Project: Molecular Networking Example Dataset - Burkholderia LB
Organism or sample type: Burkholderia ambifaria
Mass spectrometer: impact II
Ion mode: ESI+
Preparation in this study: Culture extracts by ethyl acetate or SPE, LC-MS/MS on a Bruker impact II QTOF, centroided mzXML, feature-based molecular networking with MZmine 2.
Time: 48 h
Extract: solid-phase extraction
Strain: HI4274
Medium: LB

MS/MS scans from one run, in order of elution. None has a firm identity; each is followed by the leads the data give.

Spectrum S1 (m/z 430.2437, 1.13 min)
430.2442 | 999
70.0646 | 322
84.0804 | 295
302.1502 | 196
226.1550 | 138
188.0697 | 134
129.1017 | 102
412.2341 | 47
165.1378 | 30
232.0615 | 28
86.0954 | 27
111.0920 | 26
Likely NCCCCC(N)C(=O)N1CCCC1C(=O)NC(Cc1c[nH]c2ccccc12)C(=O)O or a close isomer (C22H31N5O4, [M+H]+). (p = 0.75).
Fragment ions: 70.0646: C4H8N+ | 84.0804: C5H10N+ | 86.0954: C5H12N+ | 111.0920: C6H11N2+ | 129.1017: C6H13N2O+ | 165.1378: C10H17N2+ | 188.0697: C11H10NO2+ | 226.1550: C11H20N3O2+ | 412.2341: C22H30N5O3+ (H2O lost) | 430.2442: C22H32N5O4+ (precursor)
Chance of each structure for C22H31N5O4 [M+H]+: 75% NCCCCC(N)C(=O)N1CCCC1C(=O)NC(Cc1c[nH]c2ccccc12)C(=O)O | 25% not listed

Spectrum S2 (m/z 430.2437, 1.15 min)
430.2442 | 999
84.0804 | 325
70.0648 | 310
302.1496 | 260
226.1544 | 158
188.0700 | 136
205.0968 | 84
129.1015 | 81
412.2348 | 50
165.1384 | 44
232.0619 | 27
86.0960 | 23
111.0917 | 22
Likely NCCCCC(N)C(=O)N1CCCC1C(=O)NC(Cc1c[nH]c2ccccc12)C(=O)O or a close isomer (C22H31N5O4, [M+H]+). Class: Carboxylic acids and derivatives. (p = 0.75).
Fragment ions: 70.0648: C4H8N+ | 84.0804: C5H10N+ | 86.0960: C5H12N+ | 111.0917: C6H11N2+ | 129.1015: C6H13N2O+ | 165.1384: C10H17N2+ | 188.0700: C11H10NO2+ | 205.0968: C11H13N2O2+ | 226.1544: C11H20N3O2+ | 302.1496: C16H20N3O3+ | 412.2348: C22H30N5O3+ (H2O lost) | 430.2442: C22H32N5O4+ (precursor)
Chance of each structure for C22H31N5O4 [M+H]+: 75% NCCCCC(N)C(=O)N1CCCC1C(=O)NC(Cc1c[nH]c2ccccc12)C(=O)O | 25% not listed

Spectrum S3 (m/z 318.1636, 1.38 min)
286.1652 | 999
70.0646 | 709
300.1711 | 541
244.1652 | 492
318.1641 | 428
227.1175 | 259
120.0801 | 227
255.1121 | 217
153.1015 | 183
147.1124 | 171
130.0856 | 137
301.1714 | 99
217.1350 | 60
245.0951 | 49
Low-mass fragments fit 120.0801 C8H10N+, 70.0646 C4H8N+. Commonly read as 120.0801 (phenylalanine immonium), 70.0646 (proline immonium), though other structures fit.

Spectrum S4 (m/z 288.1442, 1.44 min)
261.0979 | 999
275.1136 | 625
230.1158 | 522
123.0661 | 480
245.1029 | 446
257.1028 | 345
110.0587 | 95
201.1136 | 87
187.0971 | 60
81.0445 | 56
Losses from the precursor: CH5N to 257.1028. Low-mass fragments fit 81.0445 C4H5N2+.

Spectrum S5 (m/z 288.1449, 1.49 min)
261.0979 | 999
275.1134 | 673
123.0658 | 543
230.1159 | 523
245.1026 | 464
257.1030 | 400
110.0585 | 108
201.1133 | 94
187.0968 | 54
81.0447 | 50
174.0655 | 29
Losses from the precursor: CH5N to 257.1030. Low-mass fragments fit 81.0447 C4H5N2+.

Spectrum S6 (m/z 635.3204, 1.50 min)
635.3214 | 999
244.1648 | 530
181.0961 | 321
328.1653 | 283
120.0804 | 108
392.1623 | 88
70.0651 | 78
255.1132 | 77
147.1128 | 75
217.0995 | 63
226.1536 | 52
Low-mass fragments fit 120.0804 C8H10N+, 70.0651 C4H8N+. Commonly read as 120.0804 (phenylalanine immonium), though other structures fit.

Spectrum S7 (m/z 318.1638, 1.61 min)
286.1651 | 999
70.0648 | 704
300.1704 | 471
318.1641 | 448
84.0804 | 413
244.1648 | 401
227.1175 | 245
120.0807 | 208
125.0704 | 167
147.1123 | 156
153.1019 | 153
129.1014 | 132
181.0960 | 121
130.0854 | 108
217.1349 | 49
Losses from the precursor: C2H2O3 to 244.1648. Low-mass fragments fit 120.0807 C8H10N+, 84.0804 C5H10N+, 70.0648 C4H8N+. Commonly read as 120.0807 (phenylalanine immonium), 84.0804 (lysine or pipecolate immonium), 70.0648 (proline immonium), though other structures fit.

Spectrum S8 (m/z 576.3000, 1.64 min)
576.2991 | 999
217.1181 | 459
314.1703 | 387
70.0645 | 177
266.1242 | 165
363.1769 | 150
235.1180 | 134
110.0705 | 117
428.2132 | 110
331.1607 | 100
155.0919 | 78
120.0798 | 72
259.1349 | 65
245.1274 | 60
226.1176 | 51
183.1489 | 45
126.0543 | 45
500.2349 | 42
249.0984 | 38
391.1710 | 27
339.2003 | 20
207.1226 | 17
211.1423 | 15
Low-mass fragments fit 120.0798 C8H10N+, 70.0645 C4H8N+. Commonly read as 120.0798 (phenylalanine immonium), 70.0645 (proline immonium), though other structures fit.

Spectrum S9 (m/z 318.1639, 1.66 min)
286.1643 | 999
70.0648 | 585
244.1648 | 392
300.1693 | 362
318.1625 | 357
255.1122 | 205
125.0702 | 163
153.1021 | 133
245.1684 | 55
Losses from the precursor: C2H2O3 to 244.1648. Low-mass fragments fit 153.1021 C8H13N2O+, 70.0648 C4H8N+. Commonly read as 70.0648 (proline immonium), though other structures fit.

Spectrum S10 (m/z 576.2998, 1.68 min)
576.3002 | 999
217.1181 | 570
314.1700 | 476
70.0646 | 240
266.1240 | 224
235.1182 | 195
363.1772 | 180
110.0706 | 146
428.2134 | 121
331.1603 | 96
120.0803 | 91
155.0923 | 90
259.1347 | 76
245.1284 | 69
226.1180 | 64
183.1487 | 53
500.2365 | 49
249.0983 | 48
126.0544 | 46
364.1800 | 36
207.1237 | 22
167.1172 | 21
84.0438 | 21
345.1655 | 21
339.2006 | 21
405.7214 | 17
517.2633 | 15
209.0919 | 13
Best ion formula, uncertain: C23H42N7O10+. The call may need more than this one scan. (p = 0.57).
Fragment ions: 70.0646: C4H8N+ | 110.0706: C5H8N3+ | 120.0803: C8H10N+ | 126.0544: C6H8NO2+ | 155.0923: C6H11N4O+ | 183.1487: C10H19N2O+ | 226.1180: C10H16N3O3+ | 245.1284: C14H17N2O2+ | 428.2134: C18H30N5O7+ | 500.2365: C21H34N5O9+ (C2H8N2O lost) | 576.3002: C23H42N7O10+ (precursor)

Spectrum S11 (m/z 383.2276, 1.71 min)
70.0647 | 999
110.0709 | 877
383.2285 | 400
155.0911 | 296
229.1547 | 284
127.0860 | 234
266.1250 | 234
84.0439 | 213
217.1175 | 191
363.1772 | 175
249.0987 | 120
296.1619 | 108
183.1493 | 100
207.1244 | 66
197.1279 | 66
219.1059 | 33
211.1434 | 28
Best ion formula, uncertain: C18H31N4O5+. (p = 0.59).
Fragment ions: 70.0647: C4H8N+ | 84.0439: C4H6NO+ | 110.0709: C5H8N3+ | 127.0860: C6H11N2O+ | 155.0911: C6H11N4O+ | 183.1493: C10H19N2O+ | 197.1279: C10H17N2O2+ | 217.1175: C9H17N2O4+ | 229.1547: C11H21N2O3+ | 249.0987: C13H15NO4+• | 266.1250: C13H18N2O4+• | 383.2285: C18H31N4O5+ (precursor)

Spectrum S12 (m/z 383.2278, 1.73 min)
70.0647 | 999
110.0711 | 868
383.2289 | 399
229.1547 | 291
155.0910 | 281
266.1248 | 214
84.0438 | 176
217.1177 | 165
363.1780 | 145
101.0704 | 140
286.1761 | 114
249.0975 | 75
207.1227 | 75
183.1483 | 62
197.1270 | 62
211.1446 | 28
Best ion formula, uncertain: C18H31N4O5+. (p = 0.59).
Fragment ions: 70.0647: C4H8N+ | 84.0438: C4H6NO+ | 101.0704: C4H9N2O+ | 110.0711: C5H8N3+ | 183.1483: C10H19N2O+ | 197.1270: C10H17N2O2+ | 217.1177: C9H17N2O4+ | 229.1547: C11H21N2O3+ | 266.1248: C13H18N2O4+• | 286.1761: C13H24N3O4+ (C5H7NO lost) | 383.2289: C18H31N4O5+ (precursor)

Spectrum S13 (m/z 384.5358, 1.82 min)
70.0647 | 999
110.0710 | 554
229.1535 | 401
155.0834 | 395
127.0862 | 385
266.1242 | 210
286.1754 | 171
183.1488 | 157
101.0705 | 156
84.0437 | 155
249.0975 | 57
Low-mass fragments fit 101.0705 C4H9N2O+, 84.0437 C4H6NO+, 70.0647 C4H8N+. Commonly read as 84.0437 (glutamate or glutamine fragment), 70.0647 (proline immonium), though other structures fit.

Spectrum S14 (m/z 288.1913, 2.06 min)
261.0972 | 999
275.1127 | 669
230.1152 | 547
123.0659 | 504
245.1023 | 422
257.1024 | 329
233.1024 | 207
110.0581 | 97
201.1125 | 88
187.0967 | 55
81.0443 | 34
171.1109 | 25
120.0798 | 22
Best ion formula, uncertain: C13H26N3O4+. Some main peaks are unassigned, so the spectrum may be mixed.

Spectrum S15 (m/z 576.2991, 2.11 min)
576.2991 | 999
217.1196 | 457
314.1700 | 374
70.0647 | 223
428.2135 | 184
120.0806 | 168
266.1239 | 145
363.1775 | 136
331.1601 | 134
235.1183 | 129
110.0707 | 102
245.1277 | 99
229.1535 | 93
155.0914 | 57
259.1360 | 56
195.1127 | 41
Low-mass fragments fit 155.0914 C6H11N4O+, 120.0806 C8H10N+, 70.0647 C4H8N+. Commonly read as 120.0806 (phenylalanine immonium), 70.0647 (proline immonium), though other structures fit.

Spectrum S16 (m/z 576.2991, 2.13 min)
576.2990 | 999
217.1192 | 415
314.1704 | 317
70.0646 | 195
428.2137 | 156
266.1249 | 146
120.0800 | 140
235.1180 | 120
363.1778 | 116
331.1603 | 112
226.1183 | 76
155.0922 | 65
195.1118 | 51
Low-mass fragments fit 120.0800 C8H10N+, 70.0646 C4H8N+. Commonly read as 120.0800 (phenylalanine immonium), 70.0646 (proline immonium), though other structures fit.
